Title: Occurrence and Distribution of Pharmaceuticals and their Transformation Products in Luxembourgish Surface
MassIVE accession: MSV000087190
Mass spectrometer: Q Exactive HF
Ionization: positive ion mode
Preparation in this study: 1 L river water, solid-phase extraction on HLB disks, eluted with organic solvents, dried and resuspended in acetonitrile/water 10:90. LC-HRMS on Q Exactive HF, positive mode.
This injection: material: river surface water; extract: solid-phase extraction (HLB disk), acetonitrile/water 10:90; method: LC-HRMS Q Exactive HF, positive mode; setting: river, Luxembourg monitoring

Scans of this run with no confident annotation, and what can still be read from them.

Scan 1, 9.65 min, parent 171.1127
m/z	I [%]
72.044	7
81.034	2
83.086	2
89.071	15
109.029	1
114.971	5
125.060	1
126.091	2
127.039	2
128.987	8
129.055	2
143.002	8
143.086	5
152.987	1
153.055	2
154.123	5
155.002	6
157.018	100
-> Best ion formula, uncertain: C8H15N2O2+. Much of the strong signal is not assigned to this ion.

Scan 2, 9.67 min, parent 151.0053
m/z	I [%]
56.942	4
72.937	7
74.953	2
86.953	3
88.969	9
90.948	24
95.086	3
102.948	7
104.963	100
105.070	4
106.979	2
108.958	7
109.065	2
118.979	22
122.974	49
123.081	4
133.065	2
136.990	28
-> Likely inorganic or metal-containing ion.

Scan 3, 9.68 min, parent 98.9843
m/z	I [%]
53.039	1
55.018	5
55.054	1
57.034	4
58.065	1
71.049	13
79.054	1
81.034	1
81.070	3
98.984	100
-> Not annotated.

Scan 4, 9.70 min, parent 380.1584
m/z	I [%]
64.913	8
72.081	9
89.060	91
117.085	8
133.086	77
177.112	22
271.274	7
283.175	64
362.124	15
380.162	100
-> Small ions: 133.086 C6H13O3+, 89.060 C4H9O2+, 72.081 C4H10N+. Candidate ion formulas, none certain: C14H27N3O7P+ 0.25.

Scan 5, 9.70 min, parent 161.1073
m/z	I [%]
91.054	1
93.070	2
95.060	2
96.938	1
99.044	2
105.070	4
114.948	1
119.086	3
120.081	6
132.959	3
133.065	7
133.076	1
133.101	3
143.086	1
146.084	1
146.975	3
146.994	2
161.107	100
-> Best ion formula, uncertain: C10H13N2+.

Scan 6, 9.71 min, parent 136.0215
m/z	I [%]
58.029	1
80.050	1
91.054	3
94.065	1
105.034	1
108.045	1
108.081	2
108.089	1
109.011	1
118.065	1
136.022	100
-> Best ion formula, uncertain: C7H6NS+.

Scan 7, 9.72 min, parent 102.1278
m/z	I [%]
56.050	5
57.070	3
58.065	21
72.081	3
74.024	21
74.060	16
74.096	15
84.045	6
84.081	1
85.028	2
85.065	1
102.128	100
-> C6H16N+; most likely C6H15N as [M+H]+. No structure assigned.

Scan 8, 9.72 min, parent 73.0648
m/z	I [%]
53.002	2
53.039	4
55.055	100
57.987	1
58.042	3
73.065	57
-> C4H9O+; most likely C4H8O as [M+H]+. No structure assigned. Likely class: Organooxygen compounds.
Chance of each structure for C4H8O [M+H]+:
  Butanone, CCC(C)=O, p=47%
  2-methylpropanal, CC(C)C=O, p=11%
  something else, p=42%
Peak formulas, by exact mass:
  55.055 C4H7+
  73.065 C4H9O+ (precursor)

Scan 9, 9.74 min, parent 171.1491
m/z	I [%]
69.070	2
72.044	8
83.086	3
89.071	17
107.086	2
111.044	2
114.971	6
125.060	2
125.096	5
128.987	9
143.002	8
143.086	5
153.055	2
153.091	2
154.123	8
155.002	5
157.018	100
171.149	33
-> Best ion formula, uncertain: C9H19N2O+. Much of the strong signal is not assigned to this ion.

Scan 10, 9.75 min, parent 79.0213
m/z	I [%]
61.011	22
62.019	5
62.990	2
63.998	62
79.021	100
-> [M+H]+ of C2H6OS: Dimethyl sulfoxide, C[S+](C)[O-].
Chance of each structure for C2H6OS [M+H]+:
  Dimethyl sulfoxide, C[S+](C)[O-], p=90%
  something else, p=10%
Peak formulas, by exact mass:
  61.011 C2H5S+
  79.021 C2H7OS+ (precursor)

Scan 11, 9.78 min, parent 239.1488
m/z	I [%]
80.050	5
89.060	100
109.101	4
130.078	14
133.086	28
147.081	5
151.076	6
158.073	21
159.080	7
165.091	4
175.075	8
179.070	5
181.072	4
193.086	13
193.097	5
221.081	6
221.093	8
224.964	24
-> Likely pentaethylene glycol, OCCOCCOCCOCCOCCO or a close isomer (C10H22O6, [M+H]+).
Chance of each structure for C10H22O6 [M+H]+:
  pentaethylene glycol, OCCOCCOCCOCCOCCO, p=43%
  something else, p=57%
Peak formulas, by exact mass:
  89.060 C4H9O2+
  109.101 C8H13+
  130.078 C10H10+•
  133.086 C6H13O3+
  151.076 C9H11O2+

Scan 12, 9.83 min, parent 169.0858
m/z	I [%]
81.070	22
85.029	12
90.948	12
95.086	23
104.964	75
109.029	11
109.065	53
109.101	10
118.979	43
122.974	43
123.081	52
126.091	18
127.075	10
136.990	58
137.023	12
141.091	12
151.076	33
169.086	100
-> C9H13O3+; most likely C9H12O3 as [M+H]+. No structure assigned.
Chance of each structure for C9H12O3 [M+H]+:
  Epoxyoxophorone, CC1(C)CC(=O)C2OC2(C)C1=O, p=10%
  something else, p=90%
Peak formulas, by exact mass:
  81.070 C6H9+
  85.029 C4H5O2+
  95.086 C7H11+
  109.029 C6H5O2+
  109.065 C7H9O+
  123.081 C8H11O+
  127.075 C7H11O2+
  141.091 C8H13O2+
  151.076 C9H11O2+
  169.086 C9H13O3+ (precursor)

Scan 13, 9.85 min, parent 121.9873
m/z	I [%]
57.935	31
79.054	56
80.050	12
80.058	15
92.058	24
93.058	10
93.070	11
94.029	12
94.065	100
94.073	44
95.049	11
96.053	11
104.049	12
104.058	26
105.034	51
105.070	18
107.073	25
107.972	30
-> No confident match or formula.

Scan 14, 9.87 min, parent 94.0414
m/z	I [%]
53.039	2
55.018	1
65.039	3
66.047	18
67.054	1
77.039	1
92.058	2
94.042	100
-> Losses from the precursor: CO to 66.047. Small ions: 77.039 C6H5+, 65.039 C5H5+, 53.039 C4H5+.

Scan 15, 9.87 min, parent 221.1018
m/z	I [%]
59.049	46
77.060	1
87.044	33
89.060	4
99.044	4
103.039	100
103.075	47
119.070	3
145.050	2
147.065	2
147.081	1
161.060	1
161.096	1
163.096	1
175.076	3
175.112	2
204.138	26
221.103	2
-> C9H17O6+; most likely C9H16O6 as [M+H]+. No structure assigned.
Peak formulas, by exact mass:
  59.049 C3H7O+
  87.044 C4H7O2+
  103.039 C4H7O3+
  103.075 C5H11O2+
  221.103 C9H17O6+ (precursor)

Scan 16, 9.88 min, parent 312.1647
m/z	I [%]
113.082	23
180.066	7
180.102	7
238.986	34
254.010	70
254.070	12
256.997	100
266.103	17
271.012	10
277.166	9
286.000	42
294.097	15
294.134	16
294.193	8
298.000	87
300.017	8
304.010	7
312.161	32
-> Small ions: 113.082 C4H9N4+.

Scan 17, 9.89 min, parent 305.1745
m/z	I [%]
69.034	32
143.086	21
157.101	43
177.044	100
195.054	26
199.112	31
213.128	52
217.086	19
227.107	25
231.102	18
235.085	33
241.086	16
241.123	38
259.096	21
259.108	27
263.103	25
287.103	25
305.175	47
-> C18H25O4+; most likely C18H24O4 as [M+H]+. No structure assigned. This scan alone may not settle the call.
Peak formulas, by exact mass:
  69.034 C4H5O+
  143.086 C11H11+
  157.101 C12H13+
  199.112 C14H15O+
  213.128 C15H17O+
  217.086 C13H13O3+
  227.107 C15H15O2+
  231.102 C14H15O3+
  241.123 C16H17O2+
  305.175 C18H25O4+ (precursor)

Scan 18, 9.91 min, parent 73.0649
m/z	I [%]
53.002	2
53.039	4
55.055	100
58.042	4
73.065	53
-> C4H9O+; most likely C4H8O as [M+H]+. No structure assigned. Likely class: Organooxygen compounds.
Chance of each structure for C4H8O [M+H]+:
  Butanone, CCC(C)=O, p=47%
  2-methylpropanal, CC(C)C=O, p=11%
  something else, p=42%
Peak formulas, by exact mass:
  55.055 C4H7+
  73.065 C4H9O+ (precursor)

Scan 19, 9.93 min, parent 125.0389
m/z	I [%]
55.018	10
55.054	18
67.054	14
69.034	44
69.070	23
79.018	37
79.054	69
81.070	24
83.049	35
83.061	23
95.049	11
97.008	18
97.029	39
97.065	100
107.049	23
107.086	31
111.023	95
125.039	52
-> Losses from the precursor: C2H4 to 97.008.

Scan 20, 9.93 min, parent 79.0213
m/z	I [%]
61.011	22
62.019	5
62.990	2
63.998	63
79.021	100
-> [M+H]+ of C2H6OS: Dimethyl sulfoxide, C[S+](C)[O-].
Chance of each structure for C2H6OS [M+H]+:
  Dimethyl sulfoxide, C[S+](C)[O-], p=90%
  something else, p=10%
Peak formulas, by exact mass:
  61.011 C2H5S+
  79.021 C2H7OS+ (precursor)

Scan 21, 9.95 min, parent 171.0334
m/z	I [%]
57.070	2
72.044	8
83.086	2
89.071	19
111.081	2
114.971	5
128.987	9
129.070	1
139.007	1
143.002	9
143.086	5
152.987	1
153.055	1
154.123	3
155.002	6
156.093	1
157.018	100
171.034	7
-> Probably not a sample metabolite as such: calcium adduct ion, CaC7H10NNa+.

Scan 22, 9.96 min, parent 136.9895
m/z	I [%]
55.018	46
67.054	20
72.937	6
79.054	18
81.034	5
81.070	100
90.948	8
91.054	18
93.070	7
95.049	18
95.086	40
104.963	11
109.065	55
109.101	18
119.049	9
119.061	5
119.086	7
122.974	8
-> Probably not a sample metabolite as such: iron adduct ion, FeC2H9O3+. This scan alone may not settle the call.

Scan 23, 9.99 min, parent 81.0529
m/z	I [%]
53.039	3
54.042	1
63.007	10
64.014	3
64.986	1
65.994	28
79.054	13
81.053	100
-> Best ion formula, uncertain: C5H6N+. The selected precursor is its M+1 isotope peak.

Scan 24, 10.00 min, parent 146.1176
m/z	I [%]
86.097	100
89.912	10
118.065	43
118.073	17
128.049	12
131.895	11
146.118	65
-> The ion is C7H16NO2+. Likely class: Carboxylic acids and derivatives. This scan alone may not settle the call.
Peak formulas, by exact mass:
  86.097 C5H12N+
  146.118 C7H16NO2+ (precursor)

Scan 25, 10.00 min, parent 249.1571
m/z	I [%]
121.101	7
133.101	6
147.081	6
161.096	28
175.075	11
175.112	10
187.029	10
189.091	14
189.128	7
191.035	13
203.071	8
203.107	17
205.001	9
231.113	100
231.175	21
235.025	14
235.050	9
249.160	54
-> Small ions: 121.101 C9H13+.
